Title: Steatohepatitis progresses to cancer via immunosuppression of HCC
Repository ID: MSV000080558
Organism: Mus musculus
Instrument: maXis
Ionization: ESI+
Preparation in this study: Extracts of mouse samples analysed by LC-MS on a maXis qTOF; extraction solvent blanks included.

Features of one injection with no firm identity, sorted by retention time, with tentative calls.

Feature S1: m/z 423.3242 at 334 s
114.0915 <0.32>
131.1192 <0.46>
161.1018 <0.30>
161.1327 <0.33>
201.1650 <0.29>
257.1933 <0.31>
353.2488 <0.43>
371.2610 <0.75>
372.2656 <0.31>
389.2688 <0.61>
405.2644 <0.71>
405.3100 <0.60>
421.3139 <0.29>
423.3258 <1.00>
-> Ion formula probably C29H43O2+. The call may need more than this one scan. Some main peaks are unassigned, so the spectrum may be mixed.

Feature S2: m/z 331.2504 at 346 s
81.0680 <0.10>
93.0680 <0.09>
136.1229 <0.11>
147.1169 <0.10> C11H15+
151.1143 <0.09>
171.1178 <0.12> C13H15+
235.1884 <0.08>
259.2016 <0.09>
270.1383 <0.09>
277.2173 <1.00> C18H29O2+ (3 H2O lost)
278.2227 <0.09>
295.2308 <0.34>
296.2285 <0.09>
310.1669 <0.14>
-> Ion formula probably C18H35O5+. A better scan would help confirm this.

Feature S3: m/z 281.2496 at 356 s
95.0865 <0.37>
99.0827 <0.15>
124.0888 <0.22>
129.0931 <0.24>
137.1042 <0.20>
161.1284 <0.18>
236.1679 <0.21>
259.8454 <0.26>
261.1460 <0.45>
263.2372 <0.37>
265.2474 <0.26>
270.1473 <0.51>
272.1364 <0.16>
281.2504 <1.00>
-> Composition C18H33O2+; not identified further. A better scan would help confirm this. Some main peaks are unassigned, so the spectrum may be mixed.

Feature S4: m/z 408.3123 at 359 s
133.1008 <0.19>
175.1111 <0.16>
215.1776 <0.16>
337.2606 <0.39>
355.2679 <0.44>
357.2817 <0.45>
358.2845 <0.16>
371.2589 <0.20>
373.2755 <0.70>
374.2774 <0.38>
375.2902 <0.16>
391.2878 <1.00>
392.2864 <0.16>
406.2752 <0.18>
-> Composition C24H42NO4+; not identified further.

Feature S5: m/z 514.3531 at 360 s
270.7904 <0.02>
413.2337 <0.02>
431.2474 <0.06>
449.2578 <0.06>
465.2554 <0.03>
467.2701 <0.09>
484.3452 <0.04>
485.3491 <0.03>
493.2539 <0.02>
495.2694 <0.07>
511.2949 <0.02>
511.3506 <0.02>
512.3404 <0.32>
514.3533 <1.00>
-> Formula candidates: C31H48NO5+, score 0.09.

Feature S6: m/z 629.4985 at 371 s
109.1008 <0.09> C8H13+
123.1171 <0.10> C9H15+
161.1336 <0.09> C12H17+
243.2133 <0.17>
261.2237 <0.27> C18H29O+
279.2338 <1.00> C18H31O2+
280.2370 <0.16>
297.2459 <0.70>
315.2561 <0.59>
316.2573 <0.14>
575.2943 <0.10>
611.4893 <0.89> C36H67O7+ (H2O lost)
612.4908 <0.32>
629.5024 <0.19> C36H69O8+ precursor
-> Ion formula probably C36H69O8+. The call may need more than this one scan.

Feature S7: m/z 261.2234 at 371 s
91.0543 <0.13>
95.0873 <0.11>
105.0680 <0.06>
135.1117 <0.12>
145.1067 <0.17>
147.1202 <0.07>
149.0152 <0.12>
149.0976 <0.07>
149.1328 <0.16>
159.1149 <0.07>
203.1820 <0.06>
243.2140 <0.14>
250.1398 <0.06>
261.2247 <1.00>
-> Mass differences fit H2O to 243.2140. By mass alone: 149.1328 C11H17+, 149.0976 C10H13O+.

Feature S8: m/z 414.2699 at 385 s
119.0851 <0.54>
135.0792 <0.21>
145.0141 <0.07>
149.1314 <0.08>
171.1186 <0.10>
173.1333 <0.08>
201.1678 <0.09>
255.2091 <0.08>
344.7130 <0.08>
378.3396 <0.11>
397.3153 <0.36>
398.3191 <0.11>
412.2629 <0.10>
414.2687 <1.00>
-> By mass alone: 173.1333 C13H17+, 145.0141 C5H5O5+, 119.0851 C9H11+.

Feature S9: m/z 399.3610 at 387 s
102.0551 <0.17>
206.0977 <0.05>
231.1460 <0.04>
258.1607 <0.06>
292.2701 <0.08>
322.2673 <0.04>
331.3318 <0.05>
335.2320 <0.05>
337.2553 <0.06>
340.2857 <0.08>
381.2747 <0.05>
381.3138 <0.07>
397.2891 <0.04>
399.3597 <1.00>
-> By mass alone: 102.0551 C4H8NO2+.

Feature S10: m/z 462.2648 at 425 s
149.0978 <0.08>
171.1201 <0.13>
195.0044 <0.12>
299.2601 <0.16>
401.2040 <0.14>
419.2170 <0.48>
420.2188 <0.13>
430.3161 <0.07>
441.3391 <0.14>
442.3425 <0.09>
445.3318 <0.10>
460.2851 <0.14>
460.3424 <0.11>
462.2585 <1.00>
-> Unassigned.

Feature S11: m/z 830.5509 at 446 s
86.0977 <0.02>
146.9821 <0.07> C2H5NaO4P+
313.2748 <0.17> C19H37O3+
314.2846 <0.04>
459.2511 <0.22>
460.2519 <0.04>
518.3232 <1.00>
519.2707 <0.02>
519.3268 <0.24>
520.3272 <0.03>
-> Ion formula probably C42H82NNaO11P+.
Chance of each structure for C42H82NO11P [M+Na]+: CCCCCCCCCCCCCCCC(=O)OCC(COP(=O)([O-])OCC[N+](C)(C)C)OC(=O)CCCCCCCC1OOC(CCCCCCCC)O1: 0.08; none of these: 0.92

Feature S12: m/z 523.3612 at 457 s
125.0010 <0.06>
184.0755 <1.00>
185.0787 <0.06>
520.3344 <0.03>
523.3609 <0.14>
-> Composition C26H53NO7P+; not identified further. The selected precursor is its M+1 isotope peak.

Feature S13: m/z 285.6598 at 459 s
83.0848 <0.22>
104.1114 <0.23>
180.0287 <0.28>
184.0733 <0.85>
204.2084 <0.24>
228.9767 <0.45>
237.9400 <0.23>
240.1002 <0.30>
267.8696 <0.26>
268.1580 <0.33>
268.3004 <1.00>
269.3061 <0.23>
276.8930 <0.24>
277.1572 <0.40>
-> Not annotated.

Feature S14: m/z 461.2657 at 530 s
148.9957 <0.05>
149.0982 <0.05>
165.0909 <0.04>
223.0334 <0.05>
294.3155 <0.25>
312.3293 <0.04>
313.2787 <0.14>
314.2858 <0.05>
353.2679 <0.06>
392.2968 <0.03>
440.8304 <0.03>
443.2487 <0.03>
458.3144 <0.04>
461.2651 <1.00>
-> Composition C21H43NaO7P+; not identified further. Another ion of the same compound would help confirm this.

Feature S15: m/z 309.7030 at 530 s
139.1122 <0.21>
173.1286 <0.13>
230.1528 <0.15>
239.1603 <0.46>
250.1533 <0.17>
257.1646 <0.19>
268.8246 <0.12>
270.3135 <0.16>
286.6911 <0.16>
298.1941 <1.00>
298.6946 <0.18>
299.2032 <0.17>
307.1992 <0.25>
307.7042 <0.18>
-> No annotation.

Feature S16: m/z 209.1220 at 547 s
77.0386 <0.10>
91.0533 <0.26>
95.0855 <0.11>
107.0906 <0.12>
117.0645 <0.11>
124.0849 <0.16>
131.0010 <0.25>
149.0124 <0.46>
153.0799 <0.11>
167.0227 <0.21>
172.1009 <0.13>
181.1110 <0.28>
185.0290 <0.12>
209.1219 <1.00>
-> Unknown.

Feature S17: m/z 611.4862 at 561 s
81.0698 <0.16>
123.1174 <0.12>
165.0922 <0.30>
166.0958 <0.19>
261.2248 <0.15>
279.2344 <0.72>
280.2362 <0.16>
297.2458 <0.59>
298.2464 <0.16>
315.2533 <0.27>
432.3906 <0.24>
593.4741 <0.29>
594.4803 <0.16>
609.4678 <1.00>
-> Ion formula probably C36H67O7+. A better scan would help confirm this.

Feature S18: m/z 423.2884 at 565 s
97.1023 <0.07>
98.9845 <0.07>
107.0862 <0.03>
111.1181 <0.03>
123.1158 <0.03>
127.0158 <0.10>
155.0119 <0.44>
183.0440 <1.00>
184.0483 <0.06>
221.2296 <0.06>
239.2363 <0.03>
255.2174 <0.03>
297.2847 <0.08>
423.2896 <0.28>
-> Ion formula probably C21H44O6P+. A better scan would help confirm this.

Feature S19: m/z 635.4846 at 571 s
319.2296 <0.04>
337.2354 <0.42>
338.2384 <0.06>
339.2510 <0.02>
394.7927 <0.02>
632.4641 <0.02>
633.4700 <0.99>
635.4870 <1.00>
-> Ion formula probably C36H68NaO7+. A better scan would help confirm this.

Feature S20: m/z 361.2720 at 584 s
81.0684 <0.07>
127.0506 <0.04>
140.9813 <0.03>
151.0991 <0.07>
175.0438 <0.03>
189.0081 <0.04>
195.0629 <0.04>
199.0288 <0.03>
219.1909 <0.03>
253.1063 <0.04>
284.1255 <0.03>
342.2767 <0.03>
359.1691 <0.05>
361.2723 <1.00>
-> Ion formula probably C21H38NaO3+. Another ion of the same compound would help confirm this.

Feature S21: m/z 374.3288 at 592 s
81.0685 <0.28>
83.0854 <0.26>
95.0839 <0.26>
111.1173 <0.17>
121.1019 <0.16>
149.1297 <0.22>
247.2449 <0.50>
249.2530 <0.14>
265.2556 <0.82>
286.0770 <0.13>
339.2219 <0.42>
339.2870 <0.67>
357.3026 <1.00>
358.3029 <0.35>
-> Composition C21H44NO4+; not identified further. A better scan would help confirm this. Some main peaks are unassigned, so the spectrum may be mixed.

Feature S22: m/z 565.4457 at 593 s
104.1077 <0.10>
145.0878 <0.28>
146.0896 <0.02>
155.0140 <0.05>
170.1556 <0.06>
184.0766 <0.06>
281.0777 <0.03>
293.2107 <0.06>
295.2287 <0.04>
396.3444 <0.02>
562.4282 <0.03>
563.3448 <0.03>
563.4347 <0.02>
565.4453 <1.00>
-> By mass alone: 104.1077 C5H14NO+. Commonly read as 104.1077 (choline), though other structures fit.

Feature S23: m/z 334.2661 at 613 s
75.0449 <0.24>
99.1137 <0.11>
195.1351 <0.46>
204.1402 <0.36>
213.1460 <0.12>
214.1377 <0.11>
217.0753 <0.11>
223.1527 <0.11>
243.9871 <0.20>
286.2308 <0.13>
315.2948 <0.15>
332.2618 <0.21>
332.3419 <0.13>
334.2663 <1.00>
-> By mass alone: 75.0449 C3H7O2+.

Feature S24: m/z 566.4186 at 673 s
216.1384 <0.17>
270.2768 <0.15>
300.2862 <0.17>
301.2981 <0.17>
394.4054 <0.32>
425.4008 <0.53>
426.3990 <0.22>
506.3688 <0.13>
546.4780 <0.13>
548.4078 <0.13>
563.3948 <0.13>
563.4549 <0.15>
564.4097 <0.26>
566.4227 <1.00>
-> Ion formula probably C29H61NO7P+.

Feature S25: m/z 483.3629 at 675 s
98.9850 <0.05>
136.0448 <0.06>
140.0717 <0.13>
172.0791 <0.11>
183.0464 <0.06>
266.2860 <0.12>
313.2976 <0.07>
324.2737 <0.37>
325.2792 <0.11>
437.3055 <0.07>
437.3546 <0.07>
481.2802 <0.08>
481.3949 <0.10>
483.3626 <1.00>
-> By mass alone: 140.0717 C7H10NO2+. Formula candidates: C27H51N2O3S+, score 0.24.

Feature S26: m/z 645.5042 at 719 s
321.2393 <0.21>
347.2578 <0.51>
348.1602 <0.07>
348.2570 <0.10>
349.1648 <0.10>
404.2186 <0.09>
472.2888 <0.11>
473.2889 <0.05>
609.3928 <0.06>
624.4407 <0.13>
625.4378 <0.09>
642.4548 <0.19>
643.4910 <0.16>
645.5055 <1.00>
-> Ion formula probably C38H70NaO6+.

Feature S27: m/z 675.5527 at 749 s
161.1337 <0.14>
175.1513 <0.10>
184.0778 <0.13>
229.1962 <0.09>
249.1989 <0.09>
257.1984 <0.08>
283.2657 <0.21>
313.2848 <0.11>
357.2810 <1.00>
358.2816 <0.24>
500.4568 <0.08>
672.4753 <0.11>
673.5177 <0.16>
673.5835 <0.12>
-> By mass alone: 161.1337 C12H17+.

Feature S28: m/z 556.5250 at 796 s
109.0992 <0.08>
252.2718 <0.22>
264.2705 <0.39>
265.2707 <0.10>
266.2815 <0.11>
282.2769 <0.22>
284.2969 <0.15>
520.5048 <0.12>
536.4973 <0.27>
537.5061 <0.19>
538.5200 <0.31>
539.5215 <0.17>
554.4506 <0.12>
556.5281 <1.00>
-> Mass differences fit 2 H2O to 520.5048.

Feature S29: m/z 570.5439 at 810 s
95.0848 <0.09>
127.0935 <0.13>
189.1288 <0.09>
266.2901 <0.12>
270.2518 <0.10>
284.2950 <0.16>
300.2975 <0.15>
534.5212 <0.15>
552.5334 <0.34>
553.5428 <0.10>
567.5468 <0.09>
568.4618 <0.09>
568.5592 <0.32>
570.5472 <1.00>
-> Composition C35H72NO4+; not identified further. A better scan would help confirm this.
